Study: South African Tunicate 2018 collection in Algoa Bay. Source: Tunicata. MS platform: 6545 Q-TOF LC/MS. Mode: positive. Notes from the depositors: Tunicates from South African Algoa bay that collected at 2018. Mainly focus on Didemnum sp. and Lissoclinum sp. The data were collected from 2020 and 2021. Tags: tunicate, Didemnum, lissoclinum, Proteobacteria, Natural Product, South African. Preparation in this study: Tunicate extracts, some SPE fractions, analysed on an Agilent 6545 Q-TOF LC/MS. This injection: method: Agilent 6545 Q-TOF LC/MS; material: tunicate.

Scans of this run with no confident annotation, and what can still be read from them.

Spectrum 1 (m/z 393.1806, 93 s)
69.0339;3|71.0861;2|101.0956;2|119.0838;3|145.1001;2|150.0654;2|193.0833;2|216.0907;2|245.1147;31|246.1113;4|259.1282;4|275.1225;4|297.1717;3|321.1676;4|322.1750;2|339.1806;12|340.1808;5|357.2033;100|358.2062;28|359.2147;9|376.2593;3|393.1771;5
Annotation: C20H31ClNaO4+; most likely C20H31ClO4 as [M+Na]+. No structure assigned.
Peak assignments: 245.1147 C13H18NaO3+ | 357.2033 C20H30NaO4+ (loss of HCl) | 393.1771 C20H31ClNaO4+ precursor

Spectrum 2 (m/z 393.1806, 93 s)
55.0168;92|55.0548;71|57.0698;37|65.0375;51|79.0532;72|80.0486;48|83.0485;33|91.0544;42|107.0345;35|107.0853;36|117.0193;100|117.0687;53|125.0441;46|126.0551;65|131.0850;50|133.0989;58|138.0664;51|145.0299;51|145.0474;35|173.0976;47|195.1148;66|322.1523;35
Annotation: Ion formula C20H31ClNaO4+; adduct and structure open. A better scan would help confirm this.

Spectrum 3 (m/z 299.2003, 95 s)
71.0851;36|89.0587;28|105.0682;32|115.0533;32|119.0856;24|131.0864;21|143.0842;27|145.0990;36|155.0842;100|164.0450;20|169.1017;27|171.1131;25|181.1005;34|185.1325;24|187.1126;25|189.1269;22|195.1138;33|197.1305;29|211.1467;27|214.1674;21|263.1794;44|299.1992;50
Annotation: Ion formula C20H27O2+; adduct and structure open.

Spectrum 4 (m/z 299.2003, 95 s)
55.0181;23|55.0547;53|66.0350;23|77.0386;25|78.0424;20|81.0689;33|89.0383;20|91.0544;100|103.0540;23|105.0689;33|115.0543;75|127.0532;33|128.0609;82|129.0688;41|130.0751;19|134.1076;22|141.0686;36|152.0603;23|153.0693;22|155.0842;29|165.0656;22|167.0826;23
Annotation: Ion formula C20H27O2+; adduct and structure open. A better scan would help confirm this.
Peak assignments: 55.0181 C3H3O+ | 55.0547 C4H7+ | 77.0386 C6H5+ | 81.0689 C6H9+ | 89.0383 C7H5+ | 91.0544 C7H7+ | 103.0540 C8H7+ | 105.0689 C8H9+ | 115.0543 C9H7+ | 127.0532 C10H7+ | 129.0688 C10H9+ | 153.0693 C12H9+

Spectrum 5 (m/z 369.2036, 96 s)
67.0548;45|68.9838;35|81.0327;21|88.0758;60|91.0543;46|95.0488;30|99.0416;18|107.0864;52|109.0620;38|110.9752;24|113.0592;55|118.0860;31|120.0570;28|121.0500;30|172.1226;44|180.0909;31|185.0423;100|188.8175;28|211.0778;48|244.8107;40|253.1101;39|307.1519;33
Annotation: Ion formula probably C21H30NaO4+.

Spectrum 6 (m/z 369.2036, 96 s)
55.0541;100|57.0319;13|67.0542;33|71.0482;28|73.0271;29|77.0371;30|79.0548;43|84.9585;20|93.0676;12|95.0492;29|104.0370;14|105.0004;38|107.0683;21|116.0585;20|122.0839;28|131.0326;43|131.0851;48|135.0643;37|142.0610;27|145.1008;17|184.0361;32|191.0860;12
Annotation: Ion formula probably C21H30NaO4+.
Peak assignments: 55.0541 C4H7+ | 67.0542 C5H7+ | 71.0482 C4H7O+ | 79.0548 C6H7+ | 95.0492 C6H7O+ | 131.0851 C10H11+ | 135.0643 C5H11O4+ | 145.1008 C11H13+ | 191.0860 C15H11+
Candidates for C21H30O4 [M+Na]+, with the chance of each: O=C(O)CCC=C1CC2C1CCC(O)C2C#CC(O)C1CCCCC1 0.11 | 13,14-dehydro-15-cyclohexyl Carbaprostacyclin, O=C(O)CCCC=C1CC2CC(O)C(C#CC3(O)CCCCC3)C2C1 0.03 | other 0.86

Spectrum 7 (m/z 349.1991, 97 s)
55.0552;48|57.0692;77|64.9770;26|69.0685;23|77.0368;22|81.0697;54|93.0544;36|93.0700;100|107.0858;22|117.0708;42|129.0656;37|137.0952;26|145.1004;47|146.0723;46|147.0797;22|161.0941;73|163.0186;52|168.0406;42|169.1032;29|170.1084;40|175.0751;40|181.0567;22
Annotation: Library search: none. No confident formula. Fragments with one fitting formula: 145.1004 C11H13+, 129.0656 C5H9N2O2+, 107.0858 C8H11+, 93.0700 C7H9+, 93.0544 C3H9O3+, 81.0697 C6H9+, 57.0692 C4H9+.

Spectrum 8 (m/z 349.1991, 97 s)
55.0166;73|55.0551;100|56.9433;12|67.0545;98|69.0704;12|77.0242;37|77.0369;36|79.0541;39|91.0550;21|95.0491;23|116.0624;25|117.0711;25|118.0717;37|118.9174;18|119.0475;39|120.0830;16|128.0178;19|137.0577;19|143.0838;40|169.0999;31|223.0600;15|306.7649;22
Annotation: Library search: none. No confident formula. Fragments with one fitting formula: 95.0491 C6H7O+, 91.0550 C7H7+, 79.0541 C6H7+, 69.0704 C5H9+, 67.0545 C5H7+, 55.0551 C4H7+. Possible markers: 91.0550 (benzyl or tropylium).

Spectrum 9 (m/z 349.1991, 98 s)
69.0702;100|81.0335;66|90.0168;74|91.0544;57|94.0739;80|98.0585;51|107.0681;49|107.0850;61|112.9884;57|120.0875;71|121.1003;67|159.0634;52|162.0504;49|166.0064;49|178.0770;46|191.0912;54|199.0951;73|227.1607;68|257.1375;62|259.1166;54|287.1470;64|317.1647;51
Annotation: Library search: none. No confident formula. Fragments with one fitting formula: 121.1003 C9H13+, 107.0850 C8H11+, 91.0544 C7H7+, 81.0335 C5H5O+, 69.0702 C5H9+. Possible markers: 91.0544 (benzyl or tropylium).

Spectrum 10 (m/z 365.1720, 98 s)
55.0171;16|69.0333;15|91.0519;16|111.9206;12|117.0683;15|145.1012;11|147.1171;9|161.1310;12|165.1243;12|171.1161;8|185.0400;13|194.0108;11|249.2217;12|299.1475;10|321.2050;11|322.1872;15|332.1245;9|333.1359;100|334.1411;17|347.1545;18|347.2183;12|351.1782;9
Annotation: Ion formula probably C21H26NaO4+. A better scan would help confirm this. Much of the strong signal is not assigned to this ion.

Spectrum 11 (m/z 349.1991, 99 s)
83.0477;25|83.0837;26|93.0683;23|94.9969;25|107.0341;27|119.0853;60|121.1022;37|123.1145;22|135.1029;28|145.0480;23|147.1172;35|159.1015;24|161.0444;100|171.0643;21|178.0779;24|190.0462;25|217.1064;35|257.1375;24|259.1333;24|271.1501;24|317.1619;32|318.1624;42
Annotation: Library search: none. No confident formula. Fragments with one fitting formula: 147.1172 C11H15+, 119.0853 C9H11+.

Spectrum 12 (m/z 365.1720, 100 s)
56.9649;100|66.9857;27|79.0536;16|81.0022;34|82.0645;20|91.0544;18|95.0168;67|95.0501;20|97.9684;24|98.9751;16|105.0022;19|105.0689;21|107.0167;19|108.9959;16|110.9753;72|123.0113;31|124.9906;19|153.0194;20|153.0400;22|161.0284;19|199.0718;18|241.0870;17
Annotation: Ion formula probably C21H26NaO4+. A better scan would help confirm this. Much of the strong signal is not assigned to this ion.

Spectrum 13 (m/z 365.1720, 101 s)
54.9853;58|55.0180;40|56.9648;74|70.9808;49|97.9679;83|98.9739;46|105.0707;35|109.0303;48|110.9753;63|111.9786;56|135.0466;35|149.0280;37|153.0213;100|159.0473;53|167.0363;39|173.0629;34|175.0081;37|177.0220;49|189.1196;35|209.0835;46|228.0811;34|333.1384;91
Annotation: Ion formula probably C21H26NaO4+. A better scan would help confirm this. Much of the strong signal is not assigned to this ion.

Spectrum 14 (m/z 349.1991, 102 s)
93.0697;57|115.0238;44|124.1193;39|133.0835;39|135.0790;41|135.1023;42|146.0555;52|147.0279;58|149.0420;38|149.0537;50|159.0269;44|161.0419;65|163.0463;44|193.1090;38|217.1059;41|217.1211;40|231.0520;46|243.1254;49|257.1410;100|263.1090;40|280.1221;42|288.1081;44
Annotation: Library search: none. No confident formula. Fragments with one fitting formula: 135.1023 C6H15O3+, 93.0697 C7H9+.

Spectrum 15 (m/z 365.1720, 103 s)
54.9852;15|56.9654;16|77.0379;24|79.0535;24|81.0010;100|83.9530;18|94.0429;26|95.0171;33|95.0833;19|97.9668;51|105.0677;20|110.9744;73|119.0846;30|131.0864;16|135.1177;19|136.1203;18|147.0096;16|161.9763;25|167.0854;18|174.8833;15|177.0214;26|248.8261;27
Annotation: Ion formula probably C21H26NaO4+. A better scan would help confirm this. Much of the strong signal is not assigned to this ion.

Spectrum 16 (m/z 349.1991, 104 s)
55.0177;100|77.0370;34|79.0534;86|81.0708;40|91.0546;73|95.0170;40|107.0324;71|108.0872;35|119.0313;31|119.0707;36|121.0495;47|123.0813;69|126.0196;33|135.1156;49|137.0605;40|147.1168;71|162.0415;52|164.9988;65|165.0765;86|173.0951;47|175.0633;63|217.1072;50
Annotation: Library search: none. No confident formula. Fragments with one fitting formula: 147.1168 C11H15+, 137.0605 C8H9O2+, 119.0707 C5H11O3+, 91.0546 C7H7+, 79.0534 C6H7+, 55.0177 C3H3O+. Possible markers: 91.0546 (benzyl or tropylium).

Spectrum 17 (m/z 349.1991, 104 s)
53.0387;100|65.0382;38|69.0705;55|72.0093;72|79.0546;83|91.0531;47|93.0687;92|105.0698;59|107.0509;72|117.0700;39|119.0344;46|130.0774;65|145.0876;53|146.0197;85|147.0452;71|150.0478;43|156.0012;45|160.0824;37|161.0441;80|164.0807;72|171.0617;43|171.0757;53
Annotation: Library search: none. No confident formula. Fragments with one fitting formula: 171.0757 C7H11N2O3+, 117.0700 C9H9+, 105.0698 C8H9+, 79.0546 C6H7+, 69.0705 C5H9+, 65.0382 C5H5+, 53.0387 C4H5+.

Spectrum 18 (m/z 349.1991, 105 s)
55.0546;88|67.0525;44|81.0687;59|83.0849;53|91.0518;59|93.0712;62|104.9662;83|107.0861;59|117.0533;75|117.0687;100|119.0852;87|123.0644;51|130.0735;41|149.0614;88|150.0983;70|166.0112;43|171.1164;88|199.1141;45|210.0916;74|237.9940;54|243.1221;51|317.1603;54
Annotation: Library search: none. No confident formula. Fragments with one fitting formula: 171.1164 C13H15+, 119.0852 C9H11+, 107.0861 C8H11+, 83.0849 C6H11+, 55.0546 C4H7+.

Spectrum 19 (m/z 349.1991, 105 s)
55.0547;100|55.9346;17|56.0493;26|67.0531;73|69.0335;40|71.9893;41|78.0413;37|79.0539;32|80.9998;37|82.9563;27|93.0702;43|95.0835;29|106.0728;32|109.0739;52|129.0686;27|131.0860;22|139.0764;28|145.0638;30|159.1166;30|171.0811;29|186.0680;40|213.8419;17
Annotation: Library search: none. No confident formula. Fragments with one fitting formula: 159.1166 C12H15+, 131.0860 C10H11+, 93.0702 C7H9+, 79.0539 C6H7+, 69.0335 C4H5O+, 56.0493 C3H6N+, 55.0547 C4H7+.

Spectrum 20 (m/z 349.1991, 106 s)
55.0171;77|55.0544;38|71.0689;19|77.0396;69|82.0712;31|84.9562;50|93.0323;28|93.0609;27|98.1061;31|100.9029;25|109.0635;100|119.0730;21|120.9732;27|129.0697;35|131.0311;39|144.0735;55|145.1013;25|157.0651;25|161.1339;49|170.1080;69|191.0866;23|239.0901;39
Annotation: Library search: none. No confident formula. Fragments with one fitting formula: 145.1013 C11H13+, 129.0697 C10H9+, 55.0544 C4H7+, 55.0171 C3H3O+.

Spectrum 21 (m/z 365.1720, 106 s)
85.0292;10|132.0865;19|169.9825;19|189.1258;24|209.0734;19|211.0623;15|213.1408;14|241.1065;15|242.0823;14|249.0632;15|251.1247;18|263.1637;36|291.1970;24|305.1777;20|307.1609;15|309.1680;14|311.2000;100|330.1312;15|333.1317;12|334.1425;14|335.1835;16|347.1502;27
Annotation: Ion formula probably C21H26NaO4+. A better scan would help confirm this. Much of the strong signal is not assigned to this ion.

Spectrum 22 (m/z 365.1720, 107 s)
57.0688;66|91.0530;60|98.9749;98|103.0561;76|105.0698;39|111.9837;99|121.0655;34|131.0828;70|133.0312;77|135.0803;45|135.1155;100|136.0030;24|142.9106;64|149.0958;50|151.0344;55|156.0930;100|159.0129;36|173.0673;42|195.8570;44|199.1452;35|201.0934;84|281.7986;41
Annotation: Ion formula probably C21H26NaO4+. Much of the strong signal is not assigned to this ion.
